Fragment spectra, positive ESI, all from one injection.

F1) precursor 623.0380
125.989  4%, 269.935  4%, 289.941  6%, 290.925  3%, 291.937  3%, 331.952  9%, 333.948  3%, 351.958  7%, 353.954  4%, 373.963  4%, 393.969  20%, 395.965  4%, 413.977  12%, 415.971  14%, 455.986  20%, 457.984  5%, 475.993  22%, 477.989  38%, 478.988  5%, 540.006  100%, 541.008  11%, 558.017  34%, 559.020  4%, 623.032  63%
Reads as inorganic or metal-containing ion. This scan alone may not settle the call. Estimated probability 0.73. Observed at 2 s.

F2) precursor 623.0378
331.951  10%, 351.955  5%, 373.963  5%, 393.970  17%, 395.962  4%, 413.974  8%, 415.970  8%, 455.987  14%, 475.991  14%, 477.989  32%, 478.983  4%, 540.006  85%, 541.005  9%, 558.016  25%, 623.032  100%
Reads as inorganic or metal-containing ion. This scan alone may not settle the call. Estimated probability 0.77. Observed at 70 s.

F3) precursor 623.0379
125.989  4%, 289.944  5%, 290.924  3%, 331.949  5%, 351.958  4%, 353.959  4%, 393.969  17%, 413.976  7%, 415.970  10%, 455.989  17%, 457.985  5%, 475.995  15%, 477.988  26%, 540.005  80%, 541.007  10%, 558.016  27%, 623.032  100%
Reads as inorganic or metal-containing ion. This scan alone may not settle the call. Estimated probability 0.75. Observed at 102 s.

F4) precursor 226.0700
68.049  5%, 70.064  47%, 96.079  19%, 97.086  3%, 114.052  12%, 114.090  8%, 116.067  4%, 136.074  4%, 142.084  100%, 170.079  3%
Ranked ion formulas (unconfirmed): C10H12NO5+, score 0.48. Fragments with one fitting formula: 70.064 C4H8N+. Possible markers: 70.064 (proline immonium). Observed at 23 s.

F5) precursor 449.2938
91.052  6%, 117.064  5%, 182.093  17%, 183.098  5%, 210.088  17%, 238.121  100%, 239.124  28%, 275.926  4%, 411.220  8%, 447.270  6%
Ranked ion formulas (unconfirmed): C27H37N4O2+, score 0.18. Observed at 292 s.

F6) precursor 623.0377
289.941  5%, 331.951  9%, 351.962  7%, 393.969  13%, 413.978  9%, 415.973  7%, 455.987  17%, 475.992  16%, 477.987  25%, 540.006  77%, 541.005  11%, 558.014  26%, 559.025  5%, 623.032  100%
Reads as inorganic or metal-containing ion. This scan alone may not settle the call. Estimated probability 0.75. Observed at 227 s.

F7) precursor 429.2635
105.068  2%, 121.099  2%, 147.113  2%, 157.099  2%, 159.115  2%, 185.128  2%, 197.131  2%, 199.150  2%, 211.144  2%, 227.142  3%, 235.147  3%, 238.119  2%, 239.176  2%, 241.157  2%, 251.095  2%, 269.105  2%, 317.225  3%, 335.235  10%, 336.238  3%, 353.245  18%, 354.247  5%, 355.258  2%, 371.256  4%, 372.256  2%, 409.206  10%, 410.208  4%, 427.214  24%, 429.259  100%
Ion formula C24H38NaO5+; adduct and structure open. Observed at 308 s.

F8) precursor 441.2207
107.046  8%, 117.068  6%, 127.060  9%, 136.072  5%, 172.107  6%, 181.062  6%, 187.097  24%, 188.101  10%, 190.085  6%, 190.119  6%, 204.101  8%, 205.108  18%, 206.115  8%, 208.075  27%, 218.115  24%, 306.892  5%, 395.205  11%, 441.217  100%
Likely formula C28H28N2O3 ([M+H]+, ion C28H29N2O3+). Estimated probability 0.84. Observed at 282 s.
Annotated peaks: 441.217 precursor; 395.205 C27H27N2O+ (loss of CH2O2); 218.115 C13H16NO2+; 208.075 C14H10NO+; 206.115 C12H16NO2+; 204.101 C12H14NO2+; 190.119 C12H16NO+; 190.085 C11H12NO2+; 181.062 C13H9O+; 136.072 C8H10NO+; 117.068 C9H9+; 107.046 C7H7O+

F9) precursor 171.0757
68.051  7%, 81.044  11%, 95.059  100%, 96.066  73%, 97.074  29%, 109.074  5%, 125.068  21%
[M+H]+ of C7H10N2O3; best candidate, uncertain: 1-methyl-5-imidazolelactic acid, Cn1cncc1CC(O)C(=O)O. Class: Azoles. Estimated probability 0.63. Observed at 16 s.
Possible structures for C7H10N2O3 [M+H]+ (probability): 0.63 1-methyl-5-imidazolelactic acid, Cn1cncc1CC(O)C(=O)O; 0.07 2-hydroxy-3-(1-methylimidazol-4-yl)propanoic acid, Cn1cnc(CC(O)C(=O)O)c1; 0.30 something else
Annotated peaks: 125.068 C6H9N2O+ (loss of CH2O2); 109.074 C6H9N2+ (loss of CH2O3); 97.074 C5H9N2+ (loss of C2H2O3); 95.059 C5H7N2+ (loss of C2H4O3); 81.044 C4H5N2+ (loss of C3H6O3); 68.051 C4H6N+ (loss of C3H5NO3)

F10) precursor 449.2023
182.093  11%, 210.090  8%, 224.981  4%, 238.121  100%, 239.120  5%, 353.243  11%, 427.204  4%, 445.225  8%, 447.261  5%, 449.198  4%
[M+H]+ of C27H29ClN2O2, probably NC(=O)C(CCN1CCC(O)(c2ccc(Cl)cc2)CC1)(c1ccccc1)c1ccccc1. Class: Benzene and substituted derivatives. Estimated probability 0.77. Observed at 293 s.
Possible structures for C27H29ClN2O2 [M+H]+ (probability): 0.77 NC(=O)C(CCN1CCC(O)(c2ccc(Cl)cc2)CC1)(c1ccccc1)c1ccccc1; 0.23 something else
Annotated peaks: 449.198 precursor; 238.121 C16H16NO+ (*CCC(C(N)=O)(c1ccccc1)c1ccccc1); 210.090 C14H12NO+ (*C(C(N)=O)(c1ccccc1)c1ccccc1)

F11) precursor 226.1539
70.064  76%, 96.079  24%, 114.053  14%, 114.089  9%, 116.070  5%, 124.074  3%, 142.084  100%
Best ion formula, uncertain: C11H20N3O2+. Estimated probability 0.87. Observed at 43 s.
Annotated peaks: 142.084 C7H12NO2+ (loss of C4H8N2); 116.070 C5H10NO2+ (loss of C6H10N2); 114.089 C6H12NO+ (loss of C5H8N2O); 114.053 C5H8NO2+ (loss of C6H12N2); 96.079 C6H10N+ (loss of C5H10N2O2); 70.064 C4H8N+ (loss of C7H12N2O2)

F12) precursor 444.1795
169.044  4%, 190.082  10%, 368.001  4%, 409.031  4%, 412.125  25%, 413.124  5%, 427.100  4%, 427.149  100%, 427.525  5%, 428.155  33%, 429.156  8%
Ranked ion formulas (unconfirmed): C22H26N3O7+, score 0.10. Precursor loses NH3 to 427.149. Observed at 212 s.

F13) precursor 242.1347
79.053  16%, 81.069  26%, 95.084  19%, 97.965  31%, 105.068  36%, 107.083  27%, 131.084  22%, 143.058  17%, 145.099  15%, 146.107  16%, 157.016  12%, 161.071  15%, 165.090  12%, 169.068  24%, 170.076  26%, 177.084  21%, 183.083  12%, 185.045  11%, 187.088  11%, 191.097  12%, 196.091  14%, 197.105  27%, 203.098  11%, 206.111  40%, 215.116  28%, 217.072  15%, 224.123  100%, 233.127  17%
Precursor loses 2 H2O to 206.111, C2H6O to 196.091. Observed at 327 s.

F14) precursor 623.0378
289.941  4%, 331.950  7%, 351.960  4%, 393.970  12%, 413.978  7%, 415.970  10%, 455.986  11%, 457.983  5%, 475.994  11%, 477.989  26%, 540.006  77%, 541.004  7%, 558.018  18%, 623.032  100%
Reads as inorganic or metal-containing ion. This scan alone may not settle the call. Estimated probability 0.78. Observed at 194 s.

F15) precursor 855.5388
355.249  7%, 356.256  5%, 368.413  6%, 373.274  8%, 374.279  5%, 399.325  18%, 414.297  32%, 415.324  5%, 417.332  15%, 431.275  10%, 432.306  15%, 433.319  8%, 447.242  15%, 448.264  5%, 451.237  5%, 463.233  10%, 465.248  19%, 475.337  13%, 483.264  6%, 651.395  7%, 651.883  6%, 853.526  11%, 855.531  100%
Best ion formula, uncertain: C48H80KO10+. Another ion of the same compound would help confirm this. Estimated probability 0.64. Observed at 331 s.
Annotated peaks: 651.395 C38H60KO6+; 475.337 C29H47O5+; 433.319 C29H46K+; 417.332 C27H45O3+; 415.324 C26H48KO+; 399.325 C27H43O2+

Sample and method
Organism: Homo sapiens
MS platform: maXis
Clinical group: Crohn's disease
Material: feces
Data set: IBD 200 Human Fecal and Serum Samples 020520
Tags: human, fecal, IBD
